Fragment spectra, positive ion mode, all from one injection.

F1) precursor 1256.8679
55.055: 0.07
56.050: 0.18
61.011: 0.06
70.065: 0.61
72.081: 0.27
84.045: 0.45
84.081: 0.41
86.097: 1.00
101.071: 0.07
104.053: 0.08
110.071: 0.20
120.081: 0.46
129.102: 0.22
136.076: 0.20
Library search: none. No confident formula. Small ions: 136.076 C8H10NO+, 129.102 C6H13N2O+, 120.081 C8H10N+, 110.071 C5H8N3+, 101.071 C4H9N2O+, 86.097 C5H12N+, 84.081 C5H10N+, 84.045 C4H6NO+, 72.081 C4H10N+, 70.065 C4H8N+, 56.050 C3H6N+, 55.055 C4H7+. Often a marker: 136.076 (tyrosine immonium), 120.081 (phenylalanine immonium), 110.071 (histidine immonium); isomers are possible. Eluted at 235 s.

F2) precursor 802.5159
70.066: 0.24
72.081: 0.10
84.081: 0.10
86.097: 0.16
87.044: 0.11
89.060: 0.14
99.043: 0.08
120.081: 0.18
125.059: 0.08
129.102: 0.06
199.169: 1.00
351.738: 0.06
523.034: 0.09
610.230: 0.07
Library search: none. No confident formula. Small ions: 120.081 C8H10N+, 89.060 C4H9O2+, 87.044 C4H7O2+, 86.097 C5H12N+, 84.081 C5H10N+, 72.081 C4H10N+, 70.066 C4H8N+. Often a marker: 120.081 (phenylalanine immonium), 86.097 (leucine or isoleucine immonium), 70.066 (proline immonium); isomers are possible. Eluted at 294 s.

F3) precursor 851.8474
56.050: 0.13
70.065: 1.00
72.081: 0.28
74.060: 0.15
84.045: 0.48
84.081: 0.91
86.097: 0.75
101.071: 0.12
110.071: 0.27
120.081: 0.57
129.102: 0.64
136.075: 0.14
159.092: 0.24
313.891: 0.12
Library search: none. No confident formula. Small ions: 159.092 C10H11N2+, 129.102 C6H13N2O+, 120.081 C8H10N+, 110.071 C5H8N3+, 101.071 C4H9N2O+, 86.097 C5H12N+, 84.081 C5H10N+, 84.045 C4H6NO+, 74.060 C3H8NO+, 72.081 C4H10N+, 70.065 C4H8N+, 56.050 C3H6N+. Often a marker: 159.092 (tryptophan immonium), 120.081 (phenylalanine immonium), 110.071 (histidine immonium); isomers are possible. Eluted at 259 s.

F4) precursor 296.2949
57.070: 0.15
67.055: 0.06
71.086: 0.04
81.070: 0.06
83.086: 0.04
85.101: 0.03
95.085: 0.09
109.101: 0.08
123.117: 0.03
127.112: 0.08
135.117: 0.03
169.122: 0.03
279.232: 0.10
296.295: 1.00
The ion is C19H38NO+. This scan alone may not settle the call. (p = 0.95). Eluted at 306 s.
Peak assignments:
- 296.295 = C19H38NO+ (precursor)
- 135.117 = C10H15+
- 127.112 = C8H15O+
- 123.117 = C9H15+
- 109.101 = C8H13+
- 95.085 = C7H11+
- 85.101 = C6H13+
- 83.086 = C6H11+
- 81.070 = C6H9+
- 71.086 = C5H11+
- 67.055 = C5H7+
- 57.070 = C4H9+

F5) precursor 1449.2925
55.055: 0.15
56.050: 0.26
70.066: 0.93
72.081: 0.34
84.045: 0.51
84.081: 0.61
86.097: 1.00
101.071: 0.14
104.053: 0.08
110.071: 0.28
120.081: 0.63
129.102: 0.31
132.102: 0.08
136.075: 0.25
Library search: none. No confident formula. Small ions: 132.102 C6H14NO2+, 129.102 C6H13N2O+, 120.081 C8H10N+, 110.071 C5H8N3+, 101.071 C4H9N2O+, 86.097 C5H12N+, 84.081 C5H10N+, 84.045 C4H6NO+, 72.081 C4H10N+, 70.066 C4H8N+, 56.050 C3H6N+, 55.055 C4H7+. Often a marker: 120.081 (phenylalanine immonium), 110.071 (histidine immonium), 86.097 (leucine or isoleucine immonium); isomers are possible. Eluted at 220 s.

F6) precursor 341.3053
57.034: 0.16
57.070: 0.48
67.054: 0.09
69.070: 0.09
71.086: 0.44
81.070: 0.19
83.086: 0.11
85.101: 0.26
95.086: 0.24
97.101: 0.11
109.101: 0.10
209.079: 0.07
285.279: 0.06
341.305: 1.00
Probably MG 18:0, C21H42O4, as [M+H-H2O]+. (p = 0.81). Eluted at 408 s.
Peak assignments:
- 341.305 = C21H41O3+ (precursor)
- 285.279 = C18H37O2+
- 109.101 = C8H13+
- 97.101 = C7H13+
- 95.086 = C7H11+
- 85.101 = C6H13+
- 83.086 = C6H11+
- 81.070 = C6H9+
- 71.086 = C5H11+
- 69.070 = C5H9+
- 67.054 = C5H7+
- 57.070 = C4H9+
- 57.034 = C3H5O+

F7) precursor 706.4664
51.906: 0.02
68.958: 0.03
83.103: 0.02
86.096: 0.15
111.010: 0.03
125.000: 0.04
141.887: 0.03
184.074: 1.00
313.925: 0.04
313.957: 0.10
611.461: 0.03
The ion is C36H69NO10P+. Class: Glycerophospholipids. (p = 0.98). Eluted at 363 s.
Peak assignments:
- 184.074 = C5H15NO4P+
- 125.000 = C2H6O4P+
- 86.096 = C5H12N+

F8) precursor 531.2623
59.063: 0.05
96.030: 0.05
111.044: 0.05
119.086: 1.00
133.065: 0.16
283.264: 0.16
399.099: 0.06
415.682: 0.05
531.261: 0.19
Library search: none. No confident formula. Small ions: 119.086 C9H11+, 111.044 C6H7O2+. Eluted at 381 s.

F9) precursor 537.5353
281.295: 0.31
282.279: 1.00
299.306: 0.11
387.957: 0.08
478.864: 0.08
Likely N-[2-(hexadecanoylamino)ethyl]hexadecanamide, CCCCCCCCCCCCCCCC(=O)NCCNC(=O)CCCCCCCCCCCCCCC or a close isomer (C34H68N2O2, [M+H]+). Class: Fatty Acyls. (p = 0.74). Eluted at 555 s.
Chance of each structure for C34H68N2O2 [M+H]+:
- 74% N-[2-(hexadecanoylamino)ethyl]hexadecanamide, CCCCCCCCCCCCCCCC(=O)NCCNC(=O)CCCCCCCCCCCCCCC
- 26% something else
Peak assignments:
- 299.306 = C18H39N2O+
- 282.279 = C18H36NO+
- 281.295 = C18H37N2+

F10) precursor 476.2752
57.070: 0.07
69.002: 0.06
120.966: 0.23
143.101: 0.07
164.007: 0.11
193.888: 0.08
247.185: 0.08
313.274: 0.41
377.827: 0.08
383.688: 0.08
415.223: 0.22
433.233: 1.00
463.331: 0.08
Tentatively the lipid LPE 16:0 (C21H44NO7P, [M+Na]+). Another ion of the same compound would help confirm this. (p = 0.62). Eluted at 306 s.
Peak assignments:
- 433.233 = C19H39NaO7P+
- 415.223 = C19H37NaO6P+
- 313.274 = C19H37O3+
- 57.070 = C4H9+

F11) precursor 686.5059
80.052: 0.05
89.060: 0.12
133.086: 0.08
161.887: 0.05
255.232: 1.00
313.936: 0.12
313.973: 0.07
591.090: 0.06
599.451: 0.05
Tentatively CCCCCCCCCCCCCC(=O)OCCOCCOCCOCCOCCOCCOCCOCCOCCOCCO or a related isomer (C34H68O12, [M+NH4]+). Class: Fatty Acyls. (p = 0.59). Eluted at 361 s.
Chance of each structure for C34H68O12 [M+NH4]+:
- 59% CCCCCCCCCCCCCC(=O)OCCOCCOCCOCCOCCOCCOCCOCCOCCOCCO
- 41% something else
Peak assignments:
- 255.232 = C16H31O2+
- 133.086 = C6H13O3+
- 89.060 = C4H9O2+

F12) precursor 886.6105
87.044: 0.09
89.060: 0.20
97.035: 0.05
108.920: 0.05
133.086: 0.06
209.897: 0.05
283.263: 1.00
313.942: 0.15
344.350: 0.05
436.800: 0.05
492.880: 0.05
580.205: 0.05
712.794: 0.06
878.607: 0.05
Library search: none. No confident formula. Small ions: 133.086 C6H13O3+, 89.060 C4H9O2+, 87.044 C4H7O2+. Often a marker: 89.060 (polyethylene glycol unit); isomers are possible. Eluted at 385 s.

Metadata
Source: Homo sapiens
Instrument: Q Exactive
Sample: material: plasma; clinical group: osteoarthritis
Study: 05122022 Osteoarthritis plasma
